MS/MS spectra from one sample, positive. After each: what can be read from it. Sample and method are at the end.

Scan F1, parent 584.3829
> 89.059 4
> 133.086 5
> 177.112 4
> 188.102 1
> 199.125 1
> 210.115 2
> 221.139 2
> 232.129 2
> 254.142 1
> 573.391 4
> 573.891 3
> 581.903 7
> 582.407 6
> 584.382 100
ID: Low-mass fragments fit 133.086 C6H13O3+, 89.059 C4H9O2+. No formula scored well. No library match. RT 7.5 min.

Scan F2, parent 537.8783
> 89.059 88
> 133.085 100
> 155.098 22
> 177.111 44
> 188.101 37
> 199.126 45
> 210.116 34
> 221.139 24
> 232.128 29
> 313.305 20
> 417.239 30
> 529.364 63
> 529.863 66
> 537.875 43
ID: Low-mass fragments fit 89.059 C4H9O2+. No formula scored well. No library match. RT 7.5 min.

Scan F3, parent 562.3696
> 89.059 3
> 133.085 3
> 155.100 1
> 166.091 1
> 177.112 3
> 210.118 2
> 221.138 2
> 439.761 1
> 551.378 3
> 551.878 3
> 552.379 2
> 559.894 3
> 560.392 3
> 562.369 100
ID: Low-mass fragments fit 89.059 C4H9O2+. No formula scored well. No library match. RT 7.5 min.

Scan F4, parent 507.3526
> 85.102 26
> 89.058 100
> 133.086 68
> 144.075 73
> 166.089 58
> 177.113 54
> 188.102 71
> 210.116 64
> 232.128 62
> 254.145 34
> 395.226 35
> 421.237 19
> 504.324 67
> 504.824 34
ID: Low-mass fragments fit 133.086 C6H13O3+, 85.102 C6H13+. No formula scored well. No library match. RT 7.5 min.

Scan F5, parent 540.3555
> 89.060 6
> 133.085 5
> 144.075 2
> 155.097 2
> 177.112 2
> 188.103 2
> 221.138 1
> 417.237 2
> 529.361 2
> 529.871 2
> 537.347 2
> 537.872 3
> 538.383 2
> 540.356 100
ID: Low-mass fragments fit 89.060 C4H9O2+. No formula scored well. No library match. RT 7.5 min.

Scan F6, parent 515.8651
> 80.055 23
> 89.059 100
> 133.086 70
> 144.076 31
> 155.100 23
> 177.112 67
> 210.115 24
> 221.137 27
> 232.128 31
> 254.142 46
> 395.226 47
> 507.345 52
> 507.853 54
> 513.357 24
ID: Low-mass fragments fit 144.076 C5H10N3O2+, 133.086 C6H13O3+, 89.059 C4H9O2+. No formula scored well. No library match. RT 7.5 min.

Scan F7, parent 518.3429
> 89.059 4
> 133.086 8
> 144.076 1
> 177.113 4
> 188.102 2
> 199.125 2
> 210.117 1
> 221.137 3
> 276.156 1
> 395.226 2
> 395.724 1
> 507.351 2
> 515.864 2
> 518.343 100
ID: Low-mass fragments fit 144.076 C5H10N3O2+, 133.086 C6H13O3+, 89.059 C4H9O2+. No formula scored well. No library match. RT 7.5 min.

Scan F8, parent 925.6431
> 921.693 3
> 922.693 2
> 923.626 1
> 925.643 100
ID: Tentative composition C46H94NaO16+. Another ion of the same compound would help confirm this. RT 7.5 min.

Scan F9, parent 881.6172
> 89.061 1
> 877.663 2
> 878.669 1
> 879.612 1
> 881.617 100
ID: Tentative composition C44H90NaO15+. Another ion of the same compound would help confirm this. RT 7.5 min.

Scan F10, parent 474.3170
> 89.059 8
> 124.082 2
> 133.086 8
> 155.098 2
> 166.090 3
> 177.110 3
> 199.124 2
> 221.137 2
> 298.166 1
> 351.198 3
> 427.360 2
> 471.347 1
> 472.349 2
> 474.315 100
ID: Low-mass fragments fit 133.086 C6H13O3+, 89.059 C4H9O2+. No formula scored well. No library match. RT 7.6 min.

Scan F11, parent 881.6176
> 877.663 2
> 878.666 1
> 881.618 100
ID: Composition C44H90NaO15+; not identified further. Another ion of the same compound would help confirm this. RT 7.6 min.

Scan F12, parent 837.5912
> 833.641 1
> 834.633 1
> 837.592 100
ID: Tentative composition C42H86NaO14+. Another ion of the same compound would help confirm this. RT 7.6 min.

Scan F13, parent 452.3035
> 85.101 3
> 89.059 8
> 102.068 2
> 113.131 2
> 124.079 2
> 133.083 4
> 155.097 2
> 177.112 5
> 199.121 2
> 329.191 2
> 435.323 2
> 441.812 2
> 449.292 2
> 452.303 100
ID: Low-mass fragments fit 89.059 C4H9O2+, 85.101 C6H13+. No formula scored well. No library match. RT 7.6 min.

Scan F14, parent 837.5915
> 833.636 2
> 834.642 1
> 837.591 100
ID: Tentative composition C42H86NaO14+. Another ion of the same compound would help confirm this. RT 7.6 min.

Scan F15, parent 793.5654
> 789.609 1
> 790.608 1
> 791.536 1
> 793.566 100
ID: Tentative composition C40H82NaO13+. Another ion of the same compound would help confirm this. RT 7.6 min.
